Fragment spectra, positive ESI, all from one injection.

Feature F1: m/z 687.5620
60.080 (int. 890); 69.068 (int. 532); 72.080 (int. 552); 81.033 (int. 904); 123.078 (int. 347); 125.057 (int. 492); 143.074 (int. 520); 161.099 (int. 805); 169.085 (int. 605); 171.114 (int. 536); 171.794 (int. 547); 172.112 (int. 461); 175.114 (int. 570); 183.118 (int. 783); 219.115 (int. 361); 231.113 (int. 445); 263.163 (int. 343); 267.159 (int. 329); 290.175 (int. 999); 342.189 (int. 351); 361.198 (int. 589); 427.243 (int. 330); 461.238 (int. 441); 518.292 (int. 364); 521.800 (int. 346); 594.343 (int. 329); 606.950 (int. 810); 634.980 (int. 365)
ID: Formula: undetermined. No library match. It comes off at 1075 s.

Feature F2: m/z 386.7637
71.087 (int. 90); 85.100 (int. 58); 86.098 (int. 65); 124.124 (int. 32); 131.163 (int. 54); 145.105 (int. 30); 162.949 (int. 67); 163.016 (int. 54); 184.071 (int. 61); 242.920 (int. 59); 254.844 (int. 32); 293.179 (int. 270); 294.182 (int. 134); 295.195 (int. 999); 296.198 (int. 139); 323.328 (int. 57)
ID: Formula: undetermined. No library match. It comes off at 1085 s.

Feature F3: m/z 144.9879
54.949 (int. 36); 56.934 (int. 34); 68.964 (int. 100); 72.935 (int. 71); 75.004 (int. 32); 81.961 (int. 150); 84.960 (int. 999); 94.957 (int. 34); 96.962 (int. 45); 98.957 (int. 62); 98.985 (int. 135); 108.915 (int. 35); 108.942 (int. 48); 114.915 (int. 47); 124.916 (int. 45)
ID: Reads as inorganic or metal-containing ion. It comes off at 1493 s.

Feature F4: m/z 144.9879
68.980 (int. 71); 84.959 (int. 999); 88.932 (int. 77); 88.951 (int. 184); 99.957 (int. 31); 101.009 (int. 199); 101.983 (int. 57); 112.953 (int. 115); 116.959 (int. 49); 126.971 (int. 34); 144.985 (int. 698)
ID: Reads as inorganic or metal-containing ion. It comes off at 1081 s.

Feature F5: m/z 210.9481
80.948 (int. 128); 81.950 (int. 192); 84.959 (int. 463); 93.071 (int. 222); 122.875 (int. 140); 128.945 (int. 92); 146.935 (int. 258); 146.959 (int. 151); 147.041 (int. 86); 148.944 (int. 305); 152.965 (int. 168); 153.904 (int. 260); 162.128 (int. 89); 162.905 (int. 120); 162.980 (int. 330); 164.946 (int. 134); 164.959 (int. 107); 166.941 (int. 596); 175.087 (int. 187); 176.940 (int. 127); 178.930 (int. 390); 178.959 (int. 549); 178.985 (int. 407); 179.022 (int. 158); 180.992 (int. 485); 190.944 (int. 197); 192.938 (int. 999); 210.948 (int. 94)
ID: Precursor loses H2O to 192.938. Formula: undetermined. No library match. It comes off at 1098 s.

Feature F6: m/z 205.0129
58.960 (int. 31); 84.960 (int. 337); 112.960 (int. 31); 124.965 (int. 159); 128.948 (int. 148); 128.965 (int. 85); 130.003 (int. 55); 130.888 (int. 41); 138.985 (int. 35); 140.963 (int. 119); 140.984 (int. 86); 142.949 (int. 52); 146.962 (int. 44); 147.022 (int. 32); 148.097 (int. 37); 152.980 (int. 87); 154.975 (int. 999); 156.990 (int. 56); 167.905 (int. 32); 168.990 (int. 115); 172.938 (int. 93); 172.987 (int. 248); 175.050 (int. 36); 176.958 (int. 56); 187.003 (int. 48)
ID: Reads as inorganic or metal-containing ion. It comes off at 1110 s.

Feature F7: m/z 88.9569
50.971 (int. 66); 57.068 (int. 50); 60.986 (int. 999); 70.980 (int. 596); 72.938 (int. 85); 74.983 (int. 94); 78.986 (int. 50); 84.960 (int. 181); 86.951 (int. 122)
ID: Reads as inorganic or metal-containing ion. It comes off at 1317 s.

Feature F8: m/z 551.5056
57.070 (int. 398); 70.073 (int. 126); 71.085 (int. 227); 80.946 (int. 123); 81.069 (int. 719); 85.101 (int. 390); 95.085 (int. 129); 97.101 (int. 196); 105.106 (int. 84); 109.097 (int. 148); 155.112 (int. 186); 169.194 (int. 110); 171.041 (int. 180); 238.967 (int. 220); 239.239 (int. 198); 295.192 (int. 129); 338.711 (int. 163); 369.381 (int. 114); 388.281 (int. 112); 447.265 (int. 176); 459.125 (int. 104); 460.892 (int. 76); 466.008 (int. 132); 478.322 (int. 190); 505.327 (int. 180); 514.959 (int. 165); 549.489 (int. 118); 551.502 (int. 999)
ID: Ion formula probably C35H67O4+. It comes off at 1081 s.

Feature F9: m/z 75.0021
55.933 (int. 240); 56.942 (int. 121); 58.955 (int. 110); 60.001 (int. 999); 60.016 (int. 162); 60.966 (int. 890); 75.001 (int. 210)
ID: Ion formula probably CH3N2S+. This ion alone may not settle the call. It comes off at 1488 s.

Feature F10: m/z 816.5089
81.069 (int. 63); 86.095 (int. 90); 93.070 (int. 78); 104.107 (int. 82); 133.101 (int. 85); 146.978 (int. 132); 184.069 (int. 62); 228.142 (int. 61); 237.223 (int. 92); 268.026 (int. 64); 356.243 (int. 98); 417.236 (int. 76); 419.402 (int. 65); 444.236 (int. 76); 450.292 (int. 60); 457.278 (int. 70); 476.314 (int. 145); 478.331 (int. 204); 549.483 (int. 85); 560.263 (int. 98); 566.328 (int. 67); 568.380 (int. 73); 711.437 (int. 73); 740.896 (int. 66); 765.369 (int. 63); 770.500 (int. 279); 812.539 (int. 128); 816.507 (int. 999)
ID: Precursor loses CH2O2 to 770.500. Formula: undetermined. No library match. It comes off at 1082 s.

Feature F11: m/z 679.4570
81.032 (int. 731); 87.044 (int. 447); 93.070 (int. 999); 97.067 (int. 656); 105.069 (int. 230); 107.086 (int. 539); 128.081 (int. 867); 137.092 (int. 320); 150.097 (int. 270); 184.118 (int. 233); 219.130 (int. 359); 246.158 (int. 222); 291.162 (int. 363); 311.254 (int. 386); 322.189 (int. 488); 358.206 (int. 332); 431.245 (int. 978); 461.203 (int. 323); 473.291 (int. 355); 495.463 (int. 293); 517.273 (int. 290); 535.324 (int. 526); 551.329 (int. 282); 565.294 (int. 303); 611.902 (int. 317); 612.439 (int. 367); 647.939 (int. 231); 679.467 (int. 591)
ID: Formula: undetermined. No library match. It comes off at 1071 s.

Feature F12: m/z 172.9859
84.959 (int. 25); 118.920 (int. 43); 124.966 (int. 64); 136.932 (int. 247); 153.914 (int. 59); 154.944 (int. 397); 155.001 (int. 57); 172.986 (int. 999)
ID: Reads as inorganic or metal-containing ion. It comes off at 1279 s.

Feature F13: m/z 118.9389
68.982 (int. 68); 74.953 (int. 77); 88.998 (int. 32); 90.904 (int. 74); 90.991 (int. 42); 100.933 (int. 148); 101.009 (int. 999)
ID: Reads as inorganic or metal-containing ion. A better scan would help confirm this. It comes off at 1434 s.

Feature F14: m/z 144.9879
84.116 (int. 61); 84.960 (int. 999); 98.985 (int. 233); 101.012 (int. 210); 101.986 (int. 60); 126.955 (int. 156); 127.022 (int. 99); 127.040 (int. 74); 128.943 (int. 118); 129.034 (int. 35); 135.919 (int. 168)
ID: Reads as inorganic or metal-containing ion. It comes off at 1461 s.

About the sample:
Source: Mus musculus
Mass spectrometer: 6545 Q-TOF LC/MS
Study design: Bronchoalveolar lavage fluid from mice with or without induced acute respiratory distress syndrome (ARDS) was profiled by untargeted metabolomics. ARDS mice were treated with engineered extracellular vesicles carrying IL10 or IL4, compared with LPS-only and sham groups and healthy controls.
Treatment: LPS ARDS plus IL4 engineered EVs
Material: bronchoalveolar lavage fluid
Latitude and longitude as deposited: 40.00 N, 83.02 W
Extract: chloroform-methanol-water (1:3:1)
Health: ARDS model
Data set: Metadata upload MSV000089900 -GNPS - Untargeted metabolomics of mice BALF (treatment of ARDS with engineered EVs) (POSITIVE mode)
